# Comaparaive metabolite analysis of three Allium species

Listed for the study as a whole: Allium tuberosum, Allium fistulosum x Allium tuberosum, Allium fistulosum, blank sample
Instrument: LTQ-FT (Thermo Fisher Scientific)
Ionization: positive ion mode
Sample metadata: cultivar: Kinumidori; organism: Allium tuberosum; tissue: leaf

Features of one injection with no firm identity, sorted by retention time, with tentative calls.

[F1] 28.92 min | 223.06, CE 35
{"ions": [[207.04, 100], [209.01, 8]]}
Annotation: Likely siloxane background ion.

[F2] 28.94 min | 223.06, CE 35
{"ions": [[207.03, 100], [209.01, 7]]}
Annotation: Likely siloxane background ion. A better scan would help confirm this.

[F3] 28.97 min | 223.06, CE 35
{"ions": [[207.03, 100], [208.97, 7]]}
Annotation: Likely siloxane background ion. A better scan would help confirm this. The spectrum may be mixed.

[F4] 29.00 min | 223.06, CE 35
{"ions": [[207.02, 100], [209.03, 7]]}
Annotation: Likely siloxane background ion. A better scan would help confirm this. The spectrum may be mixed.

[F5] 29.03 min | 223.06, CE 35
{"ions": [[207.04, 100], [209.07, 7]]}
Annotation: Likely siloxane background ion. A better scan would help confirm this.

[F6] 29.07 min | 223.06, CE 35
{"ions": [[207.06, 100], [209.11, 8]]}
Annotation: Likely siloxane background ion. A better scan would help confirm this. The spectrum may be mixed.

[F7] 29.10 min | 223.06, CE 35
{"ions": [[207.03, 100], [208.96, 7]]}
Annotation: Likely siloxane background ion. A better scan would help confirm this.

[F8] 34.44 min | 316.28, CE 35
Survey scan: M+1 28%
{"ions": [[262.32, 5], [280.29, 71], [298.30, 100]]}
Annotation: Ion formula probably C18H38NO3+. A better scan would help confirm this.

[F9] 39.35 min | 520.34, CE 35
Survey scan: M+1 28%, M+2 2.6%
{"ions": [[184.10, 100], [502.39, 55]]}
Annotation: Ion formula probably C26H51NO7P+. A better scan would help confirm this.

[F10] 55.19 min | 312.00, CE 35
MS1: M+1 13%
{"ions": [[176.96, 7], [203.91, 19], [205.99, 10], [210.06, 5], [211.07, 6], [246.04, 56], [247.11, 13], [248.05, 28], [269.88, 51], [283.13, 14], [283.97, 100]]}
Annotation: Likely inorganic or metal-containing ion. A better scan would help confirm this.

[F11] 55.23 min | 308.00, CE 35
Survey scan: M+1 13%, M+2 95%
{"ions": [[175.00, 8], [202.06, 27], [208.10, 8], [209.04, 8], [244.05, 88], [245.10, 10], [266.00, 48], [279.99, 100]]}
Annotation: Likely inorganic or metal-containing ion. A better scan would help confirm this.

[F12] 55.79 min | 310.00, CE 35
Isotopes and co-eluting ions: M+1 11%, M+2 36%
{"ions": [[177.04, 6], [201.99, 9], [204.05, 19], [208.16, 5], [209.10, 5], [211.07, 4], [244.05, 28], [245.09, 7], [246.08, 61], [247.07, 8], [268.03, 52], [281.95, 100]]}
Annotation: Likely inorganic or metal-containing ion. A better scan would help confirm this.

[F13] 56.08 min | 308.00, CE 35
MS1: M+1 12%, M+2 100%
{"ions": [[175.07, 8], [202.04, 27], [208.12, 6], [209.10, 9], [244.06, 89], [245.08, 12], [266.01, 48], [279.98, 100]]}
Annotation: Likely inorganic or metal-containing ion. A better scan would help confirm this.

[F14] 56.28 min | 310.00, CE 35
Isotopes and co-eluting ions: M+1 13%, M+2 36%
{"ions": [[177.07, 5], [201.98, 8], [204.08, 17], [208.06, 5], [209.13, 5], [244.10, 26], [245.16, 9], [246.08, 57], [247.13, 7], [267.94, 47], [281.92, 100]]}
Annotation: Likely inorganic or metal-containing ion. A better scan would help confirm this.

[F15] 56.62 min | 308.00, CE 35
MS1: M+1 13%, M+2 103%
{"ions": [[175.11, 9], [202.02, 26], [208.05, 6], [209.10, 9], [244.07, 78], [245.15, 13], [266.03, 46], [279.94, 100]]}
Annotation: Likely inorganic or metal-containing ion. A better scan would help confirm this.
